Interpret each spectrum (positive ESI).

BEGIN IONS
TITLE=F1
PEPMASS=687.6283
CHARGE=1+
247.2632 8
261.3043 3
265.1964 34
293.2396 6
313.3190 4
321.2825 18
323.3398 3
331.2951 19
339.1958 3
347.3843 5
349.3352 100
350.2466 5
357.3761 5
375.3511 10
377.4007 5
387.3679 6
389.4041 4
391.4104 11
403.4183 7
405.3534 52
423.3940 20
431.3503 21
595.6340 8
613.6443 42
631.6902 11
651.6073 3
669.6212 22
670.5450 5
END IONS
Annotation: Composition C45H83O4+; not identified further. A better scan would help confirm this. Retention 66.0 min.

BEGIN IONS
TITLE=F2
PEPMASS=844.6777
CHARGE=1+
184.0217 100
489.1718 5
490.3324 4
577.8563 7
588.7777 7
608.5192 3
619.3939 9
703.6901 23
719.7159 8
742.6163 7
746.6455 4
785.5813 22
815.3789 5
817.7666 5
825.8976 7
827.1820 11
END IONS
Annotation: Tentative composition C48H95NO8P+. A better scan would help confirm this. Retention 66.2 min.

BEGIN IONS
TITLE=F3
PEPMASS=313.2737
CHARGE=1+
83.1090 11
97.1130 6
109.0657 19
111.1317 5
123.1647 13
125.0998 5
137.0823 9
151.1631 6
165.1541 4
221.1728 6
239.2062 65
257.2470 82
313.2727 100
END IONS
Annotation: Tentative composition C19H37O3+. Retention 66.0 min.
Annotated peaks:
- 109.0657 C7H9O+
- 257.2470 C16H33O2+ (C3H4O lost)
- 313.2727 C19H37O3+ (precursor)

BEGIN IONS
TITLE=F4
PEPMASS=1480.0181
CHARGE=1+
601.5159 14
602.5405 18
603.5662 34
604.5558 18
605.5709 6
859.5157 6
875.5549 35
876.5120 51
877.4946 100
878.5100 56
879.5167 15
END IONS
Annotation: Tentative composition C81H150NaO17P2+. A better scan would help confirm this. Some main peaks are unassigned, so the spectrum may be mixed. Retention 66.4 min.

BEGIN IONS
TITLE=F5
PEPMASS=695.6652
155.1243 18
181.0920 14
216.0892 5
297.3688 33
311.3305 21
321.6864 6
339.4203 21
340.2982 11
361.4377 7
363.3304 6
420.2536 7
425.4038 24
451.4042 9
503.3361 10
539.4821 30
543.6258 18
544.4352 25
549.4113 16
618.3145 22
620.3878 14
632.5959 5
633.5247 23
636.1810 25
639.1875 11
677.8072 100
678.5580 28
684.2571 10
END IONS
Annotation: Tentative composition C43H87N2O4+. Another ion of the same compound would help confirm this. Some main peaks are unassigned, so the spectrum may be mixed. Retention 66.0 min.

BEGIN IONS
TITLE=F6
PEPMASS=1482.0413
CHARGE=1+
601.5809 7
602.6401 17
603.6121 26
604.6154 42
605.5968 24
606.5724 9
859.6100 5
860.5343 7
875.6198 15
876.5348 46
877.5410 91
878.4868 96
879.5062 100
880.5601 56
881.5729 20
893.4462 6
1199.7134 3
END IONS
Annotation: Tentative composition C83H151O17P2+. Another ion of the same compound would help confirm this. Some main peaks are unassigned, so the spectrum may be mixed. Retention 66.2 min.

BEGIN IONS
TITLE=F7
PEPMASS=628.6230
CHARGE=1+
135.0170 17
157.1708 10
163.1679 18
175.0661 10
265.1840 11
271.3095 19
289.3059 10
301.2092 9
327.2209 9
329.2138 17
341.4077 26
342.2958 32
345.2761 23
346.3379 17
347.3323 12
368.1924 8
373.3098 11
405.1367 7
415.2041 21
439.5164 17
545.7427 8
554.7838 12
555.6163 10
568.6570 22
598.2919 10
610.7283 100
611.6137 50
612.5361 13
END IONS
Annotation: Tentative composition C39H82NO4+. A better scan would help confirm this. Retention 66.1 min.

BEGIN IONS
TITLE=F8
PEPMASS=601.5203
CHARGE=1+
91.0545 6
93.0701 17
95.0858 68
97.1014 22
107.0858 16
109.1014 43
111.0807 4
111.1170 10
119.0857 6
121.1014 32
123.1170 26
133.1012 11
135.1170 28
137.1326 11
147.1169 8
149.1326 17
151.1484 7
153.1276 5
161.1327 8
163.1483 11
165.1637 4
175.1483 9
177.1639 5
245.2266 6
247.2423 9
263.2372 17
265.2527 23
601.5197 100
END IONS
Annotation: Ion C39H69O4+, likely [M+H-H2O]+ of C39H70O5; structure open. Retention 66.4 min.
Annotated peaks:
- 91.0545 C7H7+
- 93.0701 C7H9+
- 95.0858 C7H11+
- 97.1014 C7H13+
- 107.0858 C8H11+
- 109.1014 C8H13+
- 111.0807 C7H11O+
- 111.1170 C8H15+
- 119.0857 C9H11+
- 121.1014 C9H13+
- 123.1170 C9H15+
- 133.1012 C10H13+
- 135.1170 C10H15+
- 137.1326 C10H17+
- 147.1169 C11H15+
- 149.1326 C11H17+
- 151.1484 C11H19+
- 153.1276 C10H17O+
- 161.1327 C12H17+
- 163.1483 C12H19+
- 165.1637 C12H21+
- 175.1483 C13H19+
- 177.1639 C13H21+
- 245.2266 C18H29+
- 247.2423 C18H31+
- 263.2372 C18H31O+
- 265.2527 C18H33O+
- 601.5197 C39H69O4+ (precursor)

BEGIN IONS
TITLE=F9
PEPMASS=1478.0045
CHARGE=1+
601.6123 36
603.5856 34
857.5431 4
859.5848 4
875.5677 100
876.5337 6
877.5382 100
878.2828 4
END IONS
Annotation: Tentative composition C81H148NaO17P2+. A better scan would help confirm this. Some main peaks are unassigned, so the spectrum may be mixed. Retention 66.0 min.

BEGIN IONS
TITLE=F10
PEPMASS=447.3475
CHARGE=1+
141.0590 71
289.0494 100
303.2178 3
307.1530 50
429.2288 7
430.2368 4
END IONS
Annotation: Tentative composition C28H47O4+. A better scan would help confirm this. Some main peaks are unassigned, so the spectrum may be mixed. Retention 66.5 min.

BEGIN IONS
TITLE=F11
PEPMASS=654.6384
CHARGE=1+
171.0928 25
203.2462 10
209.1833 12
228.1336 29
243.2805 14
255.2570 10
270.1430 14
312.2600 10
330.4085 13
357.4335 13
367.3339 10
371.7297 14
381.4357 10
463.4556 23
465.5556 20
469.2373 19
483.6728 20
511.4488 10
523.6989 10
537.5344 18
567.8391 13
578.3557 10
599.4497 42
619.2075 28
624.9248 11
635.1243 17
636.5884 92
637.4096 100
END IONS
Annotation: Tentative composition C41H84NO4+. A better scan would help confirm this. Retention 66.0 min.

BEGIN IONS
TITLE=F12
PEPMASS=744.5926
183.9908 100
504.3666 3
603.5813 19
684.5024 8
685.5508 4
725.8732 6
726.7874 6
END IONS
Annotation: Tentative composition C42H83NO7P+. A better scan would help confirm this. Retention 66.3 min.

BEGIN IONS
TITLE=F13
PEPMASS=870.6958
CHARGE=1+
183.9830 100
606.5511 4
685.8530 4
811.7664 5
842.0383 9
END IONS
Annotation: Tentative composition C50H97NO8P+. Some main peaks are unassigned, so the spectrum may be mixed. Retention 66.4 min.

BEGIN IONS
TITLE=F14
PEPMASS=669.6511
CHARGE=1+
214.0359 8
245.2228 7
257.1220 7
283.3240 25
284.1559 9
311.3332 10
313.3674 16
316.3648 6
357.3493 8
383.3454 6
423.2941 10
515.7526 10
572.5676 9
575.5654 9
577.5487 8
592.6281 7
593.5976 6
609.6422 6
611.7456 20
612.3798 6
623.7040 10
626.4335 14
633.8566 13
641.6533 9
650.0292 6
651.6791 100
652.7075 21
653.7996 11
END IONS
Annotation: Tentative composition C41H85N2O4+. Another ion of the same compound would help confirm this. Retention 66.1 min.

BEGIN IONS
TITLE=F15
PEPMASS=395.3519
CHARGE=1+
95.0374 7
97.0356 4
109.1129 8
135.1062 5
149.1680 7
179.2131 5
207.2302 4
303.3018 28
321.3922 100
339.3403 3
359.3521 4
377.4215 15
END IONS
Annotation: Composition C25H47O3+; not identified further. A better scan would help confirm this. Retention 66.0 min.

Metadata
Source: Homo sapiens
Mass spectrometer: LTQ Orbitrap Velos
Extract: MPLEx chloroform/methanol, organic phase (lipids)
Material: cultured lung cells, lipid extract
Time: 24 h
Treatment: mock infection
Method: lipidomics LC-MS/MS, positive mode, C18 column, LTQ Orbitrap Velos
Strain: Calu-3
Project: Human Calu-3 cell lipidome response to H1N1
Tags: omics, lipidomics, H7N9
MassIVE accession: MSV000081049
